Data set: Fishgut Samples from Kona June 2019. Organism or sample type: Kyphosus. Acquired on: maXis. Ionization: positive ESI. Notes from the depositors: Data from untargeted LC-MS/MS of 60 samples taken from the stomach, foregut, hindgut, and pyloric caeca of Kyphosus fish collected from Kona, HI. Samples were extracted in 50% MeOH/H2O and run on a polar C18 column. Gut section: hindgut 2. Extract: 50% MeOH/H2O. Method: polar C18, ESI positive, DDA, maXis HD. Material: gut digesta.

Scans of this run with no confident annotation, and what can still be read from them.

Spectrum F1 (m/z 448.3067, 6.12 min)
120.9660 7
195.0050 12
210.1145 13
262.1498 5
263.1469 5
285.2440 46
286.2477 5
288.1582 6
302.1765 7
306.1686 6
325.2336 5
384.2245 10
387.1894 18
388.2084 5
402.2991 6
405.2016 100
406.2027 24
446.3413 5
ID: Best ion formula, uncertain: C26H42NO5+. Some main peaks are unassigned, so the spectrum may be mixed.

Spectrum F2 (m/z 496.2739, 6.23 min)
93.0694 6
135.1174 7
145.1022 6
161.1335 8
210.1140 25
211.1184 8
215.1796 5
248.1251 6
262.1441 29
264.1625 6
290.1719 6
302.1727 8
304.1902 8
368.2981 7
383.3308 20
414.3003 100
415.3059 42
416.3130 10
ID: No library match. Formula: undetermined. Small ions: 161.1335 C12H17+, 145.1022 C11H13+, 135.1174 C10H15+, 93.0694 C7H9+.

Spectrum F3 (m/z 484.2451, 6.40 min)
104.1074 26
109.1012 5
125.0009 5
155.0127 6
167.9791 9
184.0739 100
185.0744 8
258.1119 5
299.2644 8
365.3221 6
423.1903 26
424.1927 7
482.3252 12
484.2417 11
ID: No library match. Formula: undetermined. Small ions: 109.1012 C8H13+, 104.1074 C5H14NO+. Possible markers: 104.1074 (choline).

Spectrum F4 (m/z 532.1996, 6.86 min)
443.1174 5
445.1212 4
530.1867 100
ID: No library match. Candidate ion formulas, none certain: C27H34NO8S+ (score 0.10, explains 94%).

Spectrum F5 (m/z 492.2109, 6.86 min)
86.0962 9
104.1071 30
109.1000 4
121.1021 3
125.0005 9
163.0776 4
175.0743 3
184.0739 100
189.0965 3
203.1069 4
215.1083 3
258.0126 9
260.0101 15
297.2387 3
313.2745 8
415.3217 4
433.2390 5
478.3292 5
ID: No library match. Formula: undetermined. Small ions: 104.1071 C5H14NO+, 86.0962 C5H12N+. Possible markers: 104.1071 (choline).

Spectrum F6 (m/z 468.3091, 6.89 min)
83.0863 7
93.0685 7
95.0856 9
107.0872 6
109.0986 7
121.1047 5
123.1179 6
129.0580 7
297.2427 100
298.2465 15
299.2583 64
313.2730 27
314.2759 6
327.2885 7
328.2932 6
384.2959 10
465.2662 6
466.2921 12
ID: Composition C22H47NO7P+; not identified further. Class: Glycerophospholipids. A better scan would help confirm this. Confidence 0.90.
Peak assignments: 83.0863: C6H11+; 95.0856: C7H11+; 123.1179: C9H15+; 297.2427: C18H33O3+; 299.2583: C18H35O3+; 313.2730: C19H37O3+; 327.2885: C20H39O3+

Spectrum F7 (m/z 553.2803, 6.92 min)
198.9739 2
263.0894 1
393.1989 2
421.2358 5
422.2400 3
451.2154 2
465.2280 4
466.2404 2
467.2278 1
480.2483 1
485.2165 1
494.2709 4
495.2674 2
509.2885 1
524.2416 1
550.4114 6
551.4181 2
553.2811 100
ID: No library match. Formula: undetermined. Losses from the precursor: CO2 to 509.2885, C5H8 to 485.2165, C5H8O4 to 421.2358.

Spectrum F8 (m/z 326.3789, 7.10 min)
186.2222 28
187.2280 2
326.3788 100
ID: Likely Didecyl-dimethylammonium, CCCCCCCCCC[N+](C)(C)CCCCCCCCCC or a close isomer (C22H48N, [M]+). Class: Organonitrogen compounds. A better scan would help confirm this. Confidence 0.90.
Peak assignments: 186.2222: C12H28N+; 326.3788: precursor
Possible structures for C22H48N [M]+ (probability): 0.90 Didecyl-dimethylammonium, CCCCCCCCCC[N+](C)(C)CCCCCCCCCC; 0.10 not listed

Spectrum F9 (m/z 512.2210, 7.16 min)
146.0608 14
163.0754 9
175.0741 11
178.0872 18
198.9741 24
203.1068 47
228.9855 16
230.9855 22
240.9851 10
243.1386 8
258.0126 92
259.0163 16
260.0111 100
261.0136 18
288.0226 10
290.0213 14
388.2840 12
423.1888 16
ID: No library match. Formula: undetermined.

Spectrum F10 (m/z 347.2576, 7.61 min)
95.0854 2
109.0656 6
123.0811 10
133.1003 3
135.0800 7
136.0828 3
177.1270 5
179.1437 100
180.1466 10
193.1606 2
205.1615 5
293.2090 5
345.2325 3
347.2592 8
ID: Best ion formula, uncertain: C22H35O3+. Confidence 0.80.
Peak assignments: 109.0656: C7H9O+; 123.0811: C8H11O+; 135.0800: C9H11O+; 177.1270: C12H17O+; 179.1437: C12H19O+; 347.2592: precursor

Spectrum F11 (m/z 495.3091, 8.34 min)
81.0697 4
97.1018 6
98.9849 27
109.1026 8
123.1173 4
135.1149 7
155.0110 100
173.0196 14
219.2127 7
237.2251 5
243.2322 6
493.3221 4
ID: Likely formula C24H47O8P ([M+H]+, ion C24H48O8P+). Class: Glycerophospholipids. Confidence 0.96.
Peak assignments: 81.0697: C6H9+; 97.1018: C7H13+; 98.9849: H4O4P+; 155.0110: C3H8O5P+; 219.2127: C16H27+; 243.2322: C15H31O2+

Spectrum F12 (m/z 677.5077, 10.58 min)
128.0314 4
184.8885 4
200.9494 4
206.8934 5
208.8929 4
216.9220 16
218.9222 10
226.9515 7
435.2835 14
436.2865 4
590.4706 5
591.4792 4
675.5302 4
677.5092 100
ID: Best ion formula, uncertain: C37H70N2NaO7+. The call may need more than this one scan.

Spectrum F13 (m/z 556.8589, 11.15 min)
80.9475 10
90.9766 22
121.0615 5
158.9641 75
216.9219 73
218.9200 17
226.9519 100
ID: Reads as inorganic or metal-containing ion. Confidence 0.80.
